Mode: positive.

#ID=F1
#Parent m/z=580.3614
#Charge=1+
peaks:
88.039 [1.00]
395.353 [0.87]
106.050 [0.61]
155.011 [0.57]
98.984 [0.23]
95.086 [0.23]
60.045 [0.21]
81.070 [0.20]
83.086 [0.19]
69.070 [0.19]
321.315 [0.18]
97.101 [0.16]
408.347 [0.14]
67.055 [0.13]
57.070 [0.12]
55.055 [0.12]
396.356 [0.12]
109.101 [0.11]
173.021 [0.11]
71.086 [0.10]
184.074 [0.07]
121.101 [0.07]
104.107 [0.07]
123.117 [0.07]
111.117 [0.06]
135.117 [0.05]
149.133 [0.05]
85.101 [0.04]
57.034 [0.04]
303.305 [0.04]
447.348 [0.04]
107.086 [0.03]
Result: Tentatively the lipid LPS 22:1 (C28H54NO9P, [M+H]+). RT = 468 s.
Peak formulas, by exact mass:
- 55.055: C4H7+
- 57.070: C4H9+
- 60.045: C2H6NO+
- 67.055: C5H7+
- 69.070: C5H9+
- 71.086: C5H11+
- 81.070: C6H9+
- 83.086: C6H11+
- 85.101: C6H13+
- 88.039: C3H6NO2+
- 95.086: C7H11+
- 97.101: C7H13+
- 98.984: H4O4P+
- 104.107: C5H14NO+
- 106.050: C3H8NO3+
- 109.101: C8H13+
- 111.117: C8H15+
- 121.101: C9H13+
- 123.117: C9H15+
- 135.117: C10H15+
- 149.133: C11H17+
- 155.011: C3H8O5P+
- 173.021: C3H10O6P+
- 184.074: C5H15NO4P+
- 321.315: C22H41O+
- 395.353: C25H47O3+
- 408.347: C25H46NO3+

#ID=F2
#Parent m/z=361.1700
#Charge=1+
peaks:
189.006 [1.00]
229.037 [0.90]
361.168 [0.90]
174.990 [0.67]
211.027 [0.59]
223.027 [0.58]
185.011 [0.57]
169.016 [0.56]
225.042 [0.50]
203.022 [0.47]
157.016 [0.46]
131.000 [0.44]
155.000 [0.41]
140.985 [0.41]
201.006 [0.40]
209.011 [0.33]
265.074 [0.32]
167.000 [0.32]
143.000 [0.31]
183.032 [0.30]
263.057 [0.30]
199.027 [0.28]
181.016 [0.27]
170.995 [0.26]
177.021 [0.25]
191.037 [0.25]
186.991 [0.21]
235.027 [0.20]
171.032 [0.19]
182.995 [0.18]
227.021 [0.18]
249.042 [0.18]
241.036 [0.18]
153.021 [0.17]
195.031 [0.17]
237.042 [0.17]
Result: Reads as nickel adduct ion (NiC17H35O2S+). RT = 468 s

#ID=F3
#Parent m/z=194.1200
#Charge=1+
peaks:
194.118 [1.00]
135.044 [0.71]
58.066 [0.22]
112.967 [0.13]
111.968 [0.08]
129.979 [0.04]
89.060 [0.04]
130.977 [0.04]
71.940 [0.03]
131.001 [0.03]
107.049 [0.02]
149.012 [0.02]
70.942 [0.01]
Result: C11H16NO2+; most likely C11H15NO2 as [M+H]+. No structure assigned. RT = 470 s.
Candidates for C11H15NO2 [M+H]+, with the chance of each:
- Butyl 4-aminobenzoate, CCCCOC(=O)c1ccc(N)cc1 (35%)
- pentyl pyridine-4-carboxylate, CCCCCOC(=O)c1ccncc1 (4%)
- not listed (61%)
Peak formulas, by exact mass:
- 58.066: C3H8N+
- 135.044: C8H7O2+ loss of C3H9N
- 194.118: C11H16NO2+ precursor

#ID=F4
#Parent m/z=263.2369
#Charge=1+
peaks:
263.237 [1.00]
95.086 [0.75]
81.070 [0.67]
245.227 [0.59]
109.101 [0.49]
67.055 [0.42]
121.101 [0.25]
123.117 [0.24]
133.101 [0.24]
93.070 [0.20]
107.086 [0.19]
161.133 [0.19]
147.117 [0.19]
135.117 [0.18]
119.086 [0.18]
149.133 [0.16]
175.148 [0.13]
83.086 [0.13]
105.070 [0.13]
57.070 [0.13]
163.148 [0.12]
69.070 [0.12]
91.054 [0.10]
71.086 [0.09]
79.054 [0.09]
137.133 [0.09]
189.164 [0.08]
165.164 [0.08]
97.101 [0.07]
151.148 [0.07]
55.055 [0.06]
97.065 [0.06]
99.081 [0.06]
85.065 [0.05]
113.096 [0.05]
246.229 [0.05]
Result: Composition C18H31O+; not identified further. Likely class: Fatty Acyls. RT = 471 s.
Peak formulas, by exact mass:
- 55.055: C4H7+
- 57.070: C4H9+
- 67.055: C5H7+
- 69.070: C5H9+
- 71.086: C5H11+
- 79.054: C6H7+
- 81.070: C6H9+
- 83.086: C6H11+
- 85.065: C5H9O+
- 91.054: C7H7+
- 93.070: C7H9+
- 95.086: C7H11+
- 97.065: C6H9O+
- 97.101: C7H13+
- 99.081: C6H11O+
- 105.070: C8H9+
- 107.086: C8H11+
- 109.101: C8H13+
- 113.096: C7H13O+
- 119.086: C9H11+
- 121.101: C9H13+
- 123.117: C9H15+
- 133.101: C10H13+
- 135.117: C10H15+
- 137.133: C10H17+
- 147.117: C11H15+
- 149.133: C11H17+
- 151.148: C11H19+
- 161.133: C12H17+
- 163.148: C12H19+
- 165.164: C12H21+ loss of C6H10O
- 175.148: C13H19+ loss of C5H12O
- 189.164: C14H21+ loss of C4H10O
- 245.227: C18H29+ loss of H2O
- 263.237: C18H31O+ precursor

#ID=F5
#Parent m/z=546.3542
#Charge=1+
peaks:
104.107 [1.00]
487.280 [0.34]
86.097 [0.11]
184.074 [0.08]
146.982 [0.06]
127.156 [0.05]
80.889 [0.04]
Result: Tentatively the lipid LPC 18:0 (C26H54NO7P, [M+Na]+). RT = 472 s.
Peak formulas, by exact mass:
- 86.097: C5H12N+
- 104.107: C5H14NO+
- 146.982: C2H5NaO4P+
- 487.280: C23H45NaO7P+ loss of C3H9N

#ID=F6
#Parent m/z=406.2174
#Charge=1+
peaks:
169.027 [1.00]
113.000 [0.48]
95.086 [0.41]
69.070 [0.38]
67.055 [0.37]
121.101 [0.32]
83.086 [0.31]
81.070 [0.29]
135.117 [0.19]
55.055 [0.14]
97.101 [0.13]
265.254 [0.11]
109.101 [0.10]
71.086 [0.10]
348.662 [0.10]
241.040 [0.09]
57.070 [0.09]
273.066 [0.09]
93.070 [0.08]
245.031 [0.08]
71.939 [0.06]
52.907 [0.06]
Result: By mass alone: 135.117 C10H15+, 121.101 C9H13+, 109.101 C8H13+, 97.101 C7H13+, 95.086 C7H11+, 93.070 C7H9+, 83.086 C6H11+, 81.070 C6H9+, 71.086 C5H11+, 69.070 C5H9+, 67.055 C5H7+, 57.070 C4H9+, 55.055 C4H7+. RT = 472 s

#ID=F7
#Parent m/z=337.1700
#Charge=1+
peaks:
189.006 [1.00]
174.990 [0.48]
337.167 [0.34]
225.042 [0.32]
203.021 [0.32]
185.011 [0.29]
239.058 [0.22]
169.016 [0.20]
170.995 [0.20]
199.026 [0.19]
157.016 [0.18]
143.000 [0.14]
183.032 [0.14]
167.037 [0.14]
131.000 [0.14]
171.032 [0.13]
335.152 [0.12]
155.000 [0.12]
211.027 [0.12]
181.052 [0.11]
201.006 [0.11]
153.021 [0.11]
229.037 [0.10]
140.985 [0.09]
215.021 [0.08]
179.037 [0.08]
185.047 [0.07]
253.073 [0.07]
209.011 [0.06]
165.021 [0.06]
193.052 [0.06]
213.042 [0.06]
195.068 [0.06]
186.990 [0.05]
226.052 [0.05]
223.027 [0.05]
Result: Reads as nickel adduct ion (NiC15H35O2S+). RT = 472 s

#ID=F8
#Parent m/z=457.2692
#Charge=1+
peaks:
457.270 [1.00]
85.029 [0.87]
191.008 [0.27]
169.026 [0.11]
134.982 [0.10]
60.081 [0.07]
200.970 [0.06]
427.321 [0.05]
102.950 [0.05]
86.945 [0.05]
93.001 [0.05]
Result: Best ion formula, uncertain: C22H43NaO6P+. RT = 473 s.
Candidates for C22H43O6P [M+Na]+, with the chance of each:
- CCCCCCCCCCCCCCCCCC(=O)OCC1COP(=O)(OC)O1 (in silico) (10%)
- not listed (90%)
Peak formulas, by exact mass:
- 85.029: C4H5O2+
- 134.982: CH5NaO4P+
- 191.008: C4H9NaO5P+
- 457.270: C22H43NaO6P+ precursor

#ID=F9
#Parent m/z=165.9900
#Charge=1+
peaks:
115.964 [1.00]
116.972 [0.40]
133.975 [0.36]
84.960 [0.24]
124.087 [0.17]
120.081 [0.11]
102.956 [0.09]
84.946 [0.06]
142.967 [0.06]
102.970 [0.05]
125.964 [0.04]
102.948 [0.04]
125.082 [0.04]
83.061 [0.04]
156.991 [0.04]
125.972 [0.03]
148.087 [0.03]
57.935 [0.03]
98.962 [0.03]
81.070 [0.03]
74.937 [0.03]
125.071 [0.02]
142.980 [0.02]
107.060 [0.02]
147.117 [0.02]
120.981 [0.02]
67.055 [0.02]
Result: Reads as inorganic or metal-containing ion. RT = 474 s

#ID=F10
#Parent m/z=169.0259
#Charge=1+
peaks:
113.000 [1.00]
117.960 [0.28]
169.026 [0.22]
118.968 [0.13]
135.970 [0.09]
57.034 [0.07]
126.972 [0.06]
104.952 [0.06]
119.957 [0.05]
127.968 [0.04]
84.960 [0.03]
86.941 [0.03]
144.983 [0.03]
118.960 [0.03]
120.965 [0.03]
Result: C4H10O5P+; most likely C4H9O5P as [M+H]+. No structure assigned. Likely class: Organic phosphoric acids and derivatives. This scan alone may not settle the call. RT = 474 s.
Candidates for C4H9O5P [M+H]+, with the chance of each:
- methyl oxiran-2-ylmethyl hydrogen phosphate, COP(=O)(O)OCC1CO1 (12%)
- COP1(=O)OCC(O)CO1 (3%)
- not listed (85%)
Peak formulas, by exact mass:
- 57.034: C3H5O+
- 113.000: CH6O4P+ loss of C3H4O
- 169.026: C4H10O5P+ precursor

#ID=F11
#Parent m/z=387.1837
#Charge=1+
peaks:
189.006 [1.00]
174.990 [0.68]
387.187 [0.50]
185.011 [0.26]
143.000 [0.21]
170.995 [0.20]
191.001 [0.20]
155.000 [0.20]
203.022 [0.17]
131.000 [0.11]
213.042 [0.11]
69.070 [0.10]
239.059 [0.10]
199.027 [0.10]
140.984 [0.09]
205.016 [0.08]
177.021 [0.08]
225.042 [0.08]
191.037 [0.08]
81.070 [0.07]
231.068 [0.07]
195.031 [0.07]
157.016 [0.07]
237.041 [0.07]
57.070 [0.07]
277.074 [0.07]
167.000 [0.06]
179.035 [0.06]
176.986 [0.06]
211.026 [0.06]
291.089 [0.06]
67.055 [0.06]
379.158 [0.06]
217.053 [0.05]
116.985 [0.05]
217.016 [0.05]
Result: By mass alone: 81.070 C6H9+, 69.070 C5H9+, 67.055 C5H7+, 57.070 C4H9+. RT = 476 s

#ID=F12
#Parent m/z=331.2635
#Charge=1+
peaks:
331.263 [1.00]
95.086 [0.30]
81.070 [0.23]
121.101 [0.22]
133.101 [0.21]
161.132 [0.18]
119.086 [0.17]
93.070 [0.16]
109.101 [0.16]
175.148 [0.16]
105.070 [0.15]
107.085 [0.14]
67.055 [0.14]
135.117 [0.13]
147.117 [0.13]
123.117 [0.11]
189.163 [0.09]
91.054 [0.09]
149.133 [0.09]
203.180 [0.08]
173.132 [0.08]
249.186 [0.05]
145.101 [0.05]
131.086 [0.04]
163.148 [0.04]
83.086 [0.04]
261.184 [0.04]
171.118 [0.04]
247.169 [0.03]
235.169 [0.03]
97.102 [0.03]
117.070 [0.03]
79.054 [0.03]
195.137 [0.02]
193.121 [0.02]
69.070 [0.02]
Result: Tentatively the lipid FA 22:4;O (C22H36O3, [M+H-H2O]+). RT = 476 s.
Peak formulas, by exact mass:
- 67.055: C5H7+
- 69.070: C5H9+
- 79.054: C6H7+
- 81.070: C6H9+
- 83.086: C6H11+
- 91.054: C7H7+
- 93.070: C7H9+
- 95.086: C7H11+
- 97.102: C7H13+
- 105.070: C8H9+
- 107.085: C8H11+
- 109.101: C8H13+
- 117.070: C9H9+
- 119.086: C9H11+
- 121.101: C9H13+
- 123.117: C9H15+
- 131.086: C10H11+
- 133.101: C10H13+
- 135.117: C10H15+
- 145.101: C11H13+
- 147.117: C11H15+
- 149.133: C11H17+
- 161.132: C12H17+
- 163.148: C12H19+
- 171.118: C13H15+
- 173.132: C13H17+
- 175.148: C13H19+
- 189.163: C14H21+
- 195.137: C12H19O2+
- 203.180: C15H23+
- 235.169: C15H23O2+ loss of C7H12
- 247.169: C16H23O2+ loss of C6H12
- 249.186: C16H25O2+ loss of C6H10
- 331.263: C22H35O2+ precursor

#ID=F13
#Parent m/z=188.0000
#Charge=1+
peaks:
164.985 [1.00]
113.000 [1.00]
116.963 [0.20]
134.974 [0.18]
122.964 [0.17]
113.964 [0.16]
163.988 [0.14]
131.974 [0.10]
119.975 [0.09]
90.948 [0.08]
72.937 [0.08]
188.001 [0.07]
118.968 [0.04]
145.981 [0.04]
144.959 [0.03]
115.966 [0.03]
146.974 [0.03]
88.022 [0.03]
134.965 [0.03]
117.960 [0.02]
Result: Reads as inorganic or metal-containing ion. RT = 477 s

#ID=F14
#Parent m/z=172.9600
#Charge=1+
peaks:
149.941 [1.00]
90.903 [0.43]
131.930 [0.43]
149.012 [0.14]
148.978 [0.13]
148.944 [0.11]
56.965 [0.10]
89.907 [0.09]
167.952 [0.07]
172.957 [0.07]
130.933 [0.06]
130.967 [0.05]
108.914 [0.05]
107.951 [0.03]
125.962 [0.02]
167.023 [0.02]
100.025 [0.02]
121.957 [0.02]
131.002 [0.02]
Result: Reads as inorganic or metal-containing ion. RT = 477 s

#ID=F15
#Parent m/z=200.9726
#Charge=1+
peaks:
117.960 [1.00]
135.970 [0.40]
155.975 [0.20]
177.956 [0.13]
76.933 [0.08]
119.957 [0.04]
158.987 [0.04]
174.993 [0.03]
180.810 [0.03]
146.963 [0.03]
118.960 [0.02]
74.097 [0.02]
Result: Reads as inorganic or metal-containing ion. RT = 478 s

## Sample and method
Species: Mus musculus
Instrument: Q Exactive
Material: colon
Method: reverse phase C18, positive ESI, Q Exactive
Extract: methanol-water (1:1)
Study: ABX 3D Mouse Plates 1-16
Tags: 3DMouse
Accession: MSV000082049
